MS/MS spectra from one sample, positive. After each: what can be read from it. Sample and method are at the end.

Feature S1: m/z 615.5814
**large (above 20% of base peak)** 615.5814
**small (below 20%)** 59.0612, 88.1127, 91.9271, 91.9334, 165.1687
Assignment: Low-mass fragments fit 88.1127 C5H14N+, 59.0612 C2H7N2+. Observed at 14.3 min.

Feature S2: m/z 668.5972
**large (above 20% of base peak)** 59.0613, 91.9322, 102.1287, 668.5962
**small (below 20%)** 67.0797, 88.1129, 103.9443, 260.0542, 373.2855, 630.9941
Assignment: Ion formula C42H79NNaO3+; adduct and structure open. This ion alone may not settle the call. Observed at 14.1 min.

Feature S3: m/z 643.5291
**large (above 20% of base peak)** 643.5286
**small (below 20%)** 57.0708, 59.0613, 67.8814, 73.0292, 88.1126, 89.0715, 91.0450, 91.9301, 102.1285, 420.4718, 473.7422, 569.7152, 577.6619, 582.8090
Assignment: Ion formula C39H72NaO5+; adduct and structure open. This ion alone may not settle the call. Observed at 13.9 min.

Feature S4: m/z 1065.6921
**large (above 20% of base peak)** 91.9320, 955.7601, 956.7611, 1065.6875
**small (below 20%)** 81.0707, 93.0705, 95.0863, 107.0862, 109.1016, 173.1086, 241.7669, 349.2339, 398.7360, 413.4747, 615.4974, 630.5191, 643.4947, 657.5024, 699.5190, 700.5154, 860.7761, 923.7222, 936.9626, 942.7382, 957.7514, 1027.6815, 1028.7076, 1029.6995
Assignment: Low-mass fragments fit 109.1016 C8H13+, 107.0862 C8H11+, 95.0863 C7H11+, 93.0705 C7H9+, 81.0707 C6H9+. Observed at 14.2 min.

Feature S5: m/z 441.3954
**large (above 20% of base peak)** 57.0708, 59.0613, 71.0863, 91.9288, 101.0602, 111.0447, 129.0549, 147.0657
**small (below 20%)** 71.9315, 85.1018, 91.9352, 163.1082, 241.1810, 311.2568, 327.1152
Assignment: C27H53O4+; most likely C27H52O4 as [M+H]+. No structure assigned. (p = 0.89). Observed at 14.1 min.
Peaks:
- m/z 57.0708 C4H9+
- m/z 71.0863 C5H11+
- m/z 85.1018 C6H13+
- m/z 101.0602 C5H9O2+
- m/z 111.0447 C6H7O2+
- m/z 129.0549 C6H9O3+
- m/z 147.0657 C6H11O4+
- m/z 241.1810 C14H25O3+
Chance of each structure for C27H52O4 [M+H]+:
- CCCCCCCCCCCCCOC(=O)CCCCC(=O)OCCCCCCCC (in silico) 0.14
- not listed 0.86

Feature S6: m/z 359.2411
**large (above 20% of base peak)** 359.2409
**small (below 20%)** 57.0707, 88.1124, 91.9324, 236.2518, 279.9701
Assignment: Ion formula C17H36NaO6+; adduct and structure open. This ion alone may not settle the call. Observed at 14.0 min.

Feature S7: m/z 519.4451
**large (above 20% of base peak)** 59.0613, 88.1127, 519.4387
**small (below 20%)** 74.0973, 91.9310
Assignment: Low-mass fragments fit 88.1127 C5H14N+, 74.0973 C4H12N+, 59.0613 C2H7N2+. Observed at 14.0 min.

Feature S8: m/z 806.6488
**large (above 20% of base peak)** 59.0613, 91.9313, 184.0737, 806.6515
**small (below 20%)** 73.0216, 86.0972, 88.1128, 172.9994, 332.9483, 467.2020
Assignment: Low-mass fragments fit 88.1128 C5H14N+, 86.0972 C5H12N+, 59.0613 C2H7N2+. Observed at 14.0 min.

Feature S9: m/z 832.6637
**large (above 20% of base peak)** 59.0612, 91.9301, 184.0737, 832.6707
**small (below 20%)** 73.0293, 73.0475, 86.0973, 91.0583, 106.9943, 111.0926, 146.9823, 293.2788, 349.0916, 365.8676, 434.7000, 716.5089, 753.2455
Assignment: Low-mass fragments fit 111.0926 C6H11N2+, 86.0973 C5H12N+, 73.0293 C3H5O2+, 59.0612 C2H7N2+. Observed at 14.0 min.

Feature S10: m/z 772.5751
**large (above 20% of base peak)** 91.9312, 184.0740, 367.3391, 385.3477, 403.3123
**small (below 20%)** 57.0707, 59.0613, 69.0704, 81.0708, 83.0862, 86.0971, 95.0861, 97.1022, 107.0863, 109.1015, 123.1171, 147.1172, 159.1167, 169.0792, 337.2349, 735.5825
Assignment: Low-mass fragments fit 147.1172 C11H15+, 123.1171 C9H15+, 109.1015 C8H13+, 107.0863 C8H11+, 97.1022 C7H13+, 95.0861 C7H11+, 86.0971 C5H12N+, 83.0862 C6H11+, 81.0708 C6H9+, 69.0704 C5H9+, 59.0613 C2H7N2+, 57.0707 C4H9+. Observed at 14.2 min.

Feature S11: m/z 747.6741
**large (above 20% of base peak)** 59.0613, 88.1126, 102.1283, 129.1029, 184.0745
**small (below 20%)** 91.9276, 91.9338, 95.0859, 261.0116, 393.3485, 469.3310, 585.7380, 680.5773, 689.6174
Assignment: Low-mass fragments fit 102.1283 C6H16N+, 88.1126 C5H14N+, 59.0613 C2H7N2+. Observed at 14.1 min.

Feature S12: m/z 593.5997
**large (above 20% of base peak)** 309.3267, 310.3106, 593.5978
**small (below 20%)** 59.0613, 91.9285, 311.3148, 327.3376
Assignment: [M+H]+ of C38H76N2O2; probably CCCCCCCCCCCCCCCCCC(=O)NCCNC(=O)CCCCCCCCCCCCCCCCC or a near isomer. (p = 0.75). Observed at 14.3 min.
Peaks:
- m/z 59.0613 C2H7N2+
- m/z 309.3267 C20H41N2+
- m/z 310.3106 C20H40NO+
- m/z 327.3376 C20H43N2O+
- m/z 593.5978 precursor
Chance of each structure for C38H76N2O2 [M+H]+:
- CCCCCCCCCCCCCCCCCC(=O)NCCNC(=O)CCCCCCCCCCCCCCCCC 0.75
- not listed 0.25

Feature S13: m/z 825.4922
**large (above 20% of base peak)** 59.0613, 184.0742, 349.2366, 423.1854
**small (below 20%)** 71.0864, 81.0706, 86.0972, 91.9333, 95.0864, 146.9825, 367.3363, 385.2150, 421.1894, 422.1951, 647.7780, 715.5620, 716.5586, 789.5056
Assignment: Low-mass fragments fit 86.0972 C5H12N+, 71.0864 C5H11+, 59.0613 C2H7N2+. Observed at 14.3 min.

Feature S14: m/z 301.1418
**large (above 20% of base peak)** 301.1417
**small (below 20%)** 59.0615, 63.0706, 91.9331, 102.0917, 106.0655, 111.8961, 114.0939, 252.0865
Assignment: Low-mass fragments fit 106.0655 C7H8N+, 59.0615 C2H7N2+. Observed at 14.0 min.

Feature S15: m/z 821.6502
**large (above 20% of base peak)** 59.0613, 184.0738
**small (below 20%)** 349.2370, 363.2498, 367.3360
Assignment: C46H91N2NaO6P+; most likely C46H91N2O6P as [M+Na]+. No structure assigned. This scan alone may not settle the call. (p = 0.87). Observed at 14.2 min.
Peaks:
- m/z 59.0613 C2H7N2+

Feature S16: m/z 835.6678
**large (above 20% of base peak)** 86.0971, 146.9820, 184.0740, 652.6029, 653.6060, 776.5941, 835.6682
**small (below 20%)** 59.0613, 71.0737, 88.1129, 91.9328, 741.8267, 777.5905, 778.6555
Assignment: Probably SM 42:2;O2, C47H93N2O6P, as [M+Na]+. (p = 0.90). Observed at 14.1 min.
Peaks:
- m/z 59.0613 C2H7N2+
- m/z 86.0971 C5H12N+
- m/z 88.1129 C5H14N+
- m/z 776.5941 C44H84NNaO6P+
- m/z 777.5905 C43H83N2NaO6P+
- m/z 778.6555 C47H89NO5P+
- m/z 835.6682 precursor

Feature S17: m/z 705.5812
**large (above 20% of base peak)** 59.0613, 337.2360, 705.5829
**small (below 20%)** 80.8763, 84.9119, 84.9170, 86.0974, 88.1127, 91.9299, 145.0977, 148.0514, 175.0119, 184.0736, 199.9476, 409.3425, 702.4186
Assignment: Ion formula probably C45H78NaO4+. This scan alone may not settle the call. Observed at 14.0 min.

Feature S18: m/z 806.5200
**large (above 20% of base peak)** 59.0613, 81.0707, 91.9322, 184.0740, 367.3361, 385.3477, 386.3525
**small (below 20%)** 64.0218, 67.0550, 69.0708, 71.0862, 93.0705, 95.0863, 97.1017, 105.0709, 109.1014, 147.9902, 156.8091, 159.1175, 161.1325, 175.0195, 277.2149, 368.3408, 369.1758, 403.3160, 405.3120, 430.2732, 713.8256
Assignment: Low-mass fragments fit 159.1175 C12H15+, 109.1014 C8H13+, 105.0709 C8H9+, 97.1017 C7H13+, 95.0863 C7H11+, 93.0705 C7H9+, 81.0707 C6H9+, 71.0862 C5H11+, 69.0708 C5H9+, 67.0550 C5H7+, 59.0613 C2H7N2+. Observed at 14.2 min.

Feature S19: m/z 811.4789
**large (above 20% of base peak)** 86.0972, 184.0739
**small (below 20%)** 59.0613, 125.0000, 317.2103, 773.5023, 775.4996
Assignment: Low-mass fragments fit 86.0972 C5H12N+, 59.0613 C2H7N2+. Observed at 14.2 min.

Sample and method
Sample origin: Homo sapiens
MS platform: Q-Exactive
Preparation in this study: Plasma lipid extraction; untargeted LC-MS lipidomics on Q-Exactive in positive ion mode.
Method: positive mode LC-MS, Q-Exactive
Material: plasma
Clinical group: normal control
Study: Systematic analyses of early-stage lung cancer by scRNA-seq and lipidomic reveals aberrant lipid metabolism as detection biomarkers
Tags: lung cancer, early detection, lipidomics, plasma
